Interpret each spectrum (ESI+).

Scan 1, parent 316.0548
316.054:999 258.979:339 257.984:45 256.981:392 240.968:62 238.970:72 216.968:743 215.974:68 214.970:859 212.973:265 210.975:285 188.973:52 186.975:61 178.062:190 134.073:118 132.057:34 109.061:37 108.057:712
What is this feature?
Reads as inorganic or metal-containing ion. (p = 0.80). tR 252 s.

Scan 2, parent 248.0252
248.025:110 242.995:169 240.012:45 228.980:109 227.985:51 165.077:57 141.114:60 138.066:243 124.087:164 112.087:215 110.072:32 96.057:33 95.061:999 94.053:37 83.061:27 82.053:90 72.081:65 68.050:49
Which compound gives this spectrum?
Formula candidates: C8H11ClN3O2S+ 0.25. tR 287 s.

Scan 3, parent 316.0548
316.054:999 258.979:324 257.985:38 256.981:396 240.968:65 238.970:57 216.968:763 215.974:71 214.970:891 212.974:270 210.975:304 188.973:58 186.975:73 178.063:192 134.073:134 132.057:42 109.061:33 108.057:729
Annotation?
Reads as inorganic or metal-containing ion. (p = 0.80). tR 219 s.

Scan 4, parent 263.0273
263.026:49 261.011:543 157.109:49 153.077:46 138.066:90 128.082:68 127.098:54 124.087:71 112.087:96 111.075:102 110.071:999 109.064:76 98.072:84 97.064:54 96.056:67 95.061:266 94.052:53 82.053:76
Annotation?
Unassigned. tR 297 s.

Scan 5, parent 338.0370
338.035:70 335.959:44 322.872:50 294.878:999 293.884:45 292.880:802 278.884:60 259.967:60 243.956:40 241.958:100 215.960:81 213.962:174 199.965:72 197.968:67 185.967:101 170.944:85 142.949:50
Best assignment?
Reads as inorganic or metal-containing ion. (p = 0.80). tR 237 s.

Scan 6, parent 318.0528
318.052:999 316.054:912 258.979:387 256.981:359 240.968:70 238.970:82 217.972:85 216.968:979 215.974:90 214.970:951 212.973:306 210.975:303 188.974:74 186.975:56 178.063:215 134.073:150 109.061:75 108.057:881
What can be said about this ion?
Reads as inorganic or metal-containing ion. (p = 0.80). tR 220 s.

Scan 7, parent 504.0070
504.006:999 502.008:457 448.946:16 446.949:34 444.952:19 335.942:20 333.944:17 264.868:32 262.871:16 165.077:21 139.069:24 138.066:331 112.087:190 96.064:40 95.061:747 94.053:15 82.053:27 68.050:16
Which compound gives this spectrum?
Small ions: 138.066 C6H8N3O+, 112.087 C5H10N3+, 95.061 C5H7N2+. tR 282 s.

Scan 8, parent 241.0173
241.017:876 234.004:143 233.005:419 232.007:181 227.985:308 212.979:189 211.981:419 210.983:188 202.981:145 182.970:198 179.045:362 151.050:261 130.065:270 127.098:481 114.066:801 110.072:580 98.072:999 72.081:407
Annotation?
Not annotated. tR 278 s.

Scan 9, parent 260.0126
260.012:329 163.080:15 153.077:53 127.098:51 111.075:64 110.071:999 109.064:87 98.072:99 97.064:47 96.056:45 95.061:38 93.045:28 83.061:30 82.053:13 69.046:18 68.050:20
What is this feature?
No confident match or formula. tR 293 s.

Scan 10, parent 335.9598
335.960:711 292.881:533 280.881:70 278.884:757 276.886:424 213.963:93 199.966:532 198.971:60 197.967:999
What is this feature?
Reads as inorganic or metal-containing ion. (p = 0.80). tR 225 s.

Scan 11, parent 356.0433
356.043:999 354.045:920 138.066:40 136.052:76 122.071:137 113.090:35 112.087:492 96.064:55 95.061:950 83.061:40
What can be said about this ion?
Small ions: 122.071 C6H8N3+, 112.087 C5H10N3+, 95.061 C5H7N2+. tR 125 s.

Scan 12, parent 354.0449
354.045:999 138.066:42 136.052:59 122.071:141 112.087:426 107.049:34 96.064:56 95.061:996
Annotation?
Small ions: 122.071 C6H8N3+, 112.087 C5H10N3+. Formula candidates: C11H14N3NaO7P+ 0.15. tR 124 s.

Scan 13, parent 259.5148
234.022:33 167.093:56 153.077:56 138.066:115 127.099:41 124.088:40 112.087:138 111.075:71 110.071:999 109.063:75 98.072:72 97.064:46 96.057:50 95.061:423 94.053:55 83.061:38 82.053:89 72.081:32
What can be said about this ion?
No confident match or formula. tR 284 s.

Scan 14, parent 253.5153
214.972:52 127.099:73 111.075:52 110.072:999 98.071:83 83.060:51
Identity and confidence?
Not annotated. tR 240 s.

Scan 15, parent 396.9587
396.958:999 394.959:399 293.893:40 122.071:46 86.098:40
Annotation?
Reads as inorganic or metal-containing ion. (p = 0.65). tR 268 s.

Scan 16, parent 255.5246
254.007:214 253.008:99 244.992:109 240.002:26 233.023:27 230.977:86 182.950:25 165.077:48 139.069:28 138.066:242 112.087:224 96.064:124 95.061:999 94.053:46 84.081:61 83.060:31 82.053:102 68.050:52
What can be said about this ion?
No annotation. tR 283 s.

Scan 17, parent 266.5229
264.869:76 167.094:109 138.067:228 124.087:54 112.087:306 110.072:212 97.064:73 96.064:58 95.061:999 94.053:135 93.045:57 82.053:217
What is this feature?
Unknown. tR 288 s.

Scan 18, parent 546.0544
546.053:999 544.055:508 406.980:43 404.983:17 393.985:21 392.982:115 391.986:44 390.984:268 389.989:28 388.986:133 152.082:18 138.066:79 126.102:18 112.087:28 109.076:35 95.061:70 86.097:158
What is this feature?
Small ions: 138.066 C6H8N3O+, 112.087 C5H10N3+, 109.076 C6H9N2+, 86.097 C5H12N+. tR 287 s.

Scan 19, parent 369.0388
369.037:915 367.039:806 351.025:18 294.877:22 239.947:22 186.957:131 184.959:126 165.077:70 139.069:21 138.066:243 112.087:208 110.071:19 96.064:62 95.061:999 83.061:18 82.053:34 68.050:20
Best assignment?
Small ions: 138.066 C6H8N3O+, 112.087 C5H10N3+, 95.061 C5H7N2+. tR 285 s.

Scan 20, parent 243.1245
243.124:495[C13H15N4O+ precursor] 241.015:23 227.984:22 225.985:39 147.067:19 146.060:20 141.114:90 131.069:25 130.065:262[C9H8N+ loss of C4H7N3O] 124.087:225[C6H10N3+ loss of C7H5NO] 115.069:62 114.066:999[C4H8N3O+ loss of C9H7N] 110.071:28 96.056:43[C4H6N3+ loss of C9H9NO]
Which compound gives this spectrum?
Tentative composition C13H15N4O+. (p = 0.53). tR 283 s.

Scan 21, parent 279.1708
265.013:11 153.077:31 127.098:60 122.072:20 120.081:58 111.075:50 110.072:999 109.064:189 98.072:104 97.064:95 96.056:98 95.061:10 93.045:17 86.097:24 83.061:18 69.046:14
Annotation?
Tentative composition C15H23N2O3+. This scan alone may not settle the call. tR 297 s.

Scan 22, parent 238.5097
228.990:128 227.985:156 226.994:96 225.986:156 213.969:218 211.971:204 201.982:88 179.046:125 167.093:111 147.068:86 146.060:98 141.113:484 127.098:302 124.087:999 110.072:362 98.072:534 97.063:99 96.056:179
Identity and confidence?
Not annotated. tR 282 s.

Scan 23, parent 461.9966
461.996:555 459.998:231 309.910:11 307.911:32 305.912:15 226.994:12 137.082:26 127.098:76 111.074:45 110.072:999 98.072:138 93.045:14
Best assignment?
Small ions: 127.098 C5H11N4+, 110.072 C5H8N3+, 98.072 C4H8N3+. tR 279 s.

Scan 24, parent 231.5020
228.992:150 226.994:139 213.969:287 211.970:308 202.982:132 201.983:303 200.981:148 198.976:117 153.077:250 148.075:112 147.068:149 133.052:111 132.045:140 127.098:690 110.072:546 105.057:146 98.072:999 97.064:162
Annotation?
Unassigned. tR 280 s.

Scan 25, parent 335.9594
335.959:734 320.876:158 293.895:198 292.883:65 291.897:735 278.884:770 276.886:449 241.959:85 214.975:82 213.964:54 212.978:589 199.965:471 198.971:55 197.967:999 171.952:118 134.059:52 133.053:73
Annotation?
Reads as inorganic or metal-containing ion. (p = 0.80). tR 123 s.

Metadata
Organism: Pseudoceratina (sponge)
Study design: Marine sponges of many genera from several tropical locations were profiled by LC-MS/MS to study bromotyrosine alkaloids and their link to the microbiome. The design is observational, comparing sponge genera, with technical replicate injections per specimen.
Method: C18 reversed phase, positive ESI, Bruker ImpactII Qq-TOF
Extract: dichloromethane-methanol (1:1)
Material: frozen sponge tissue
Title: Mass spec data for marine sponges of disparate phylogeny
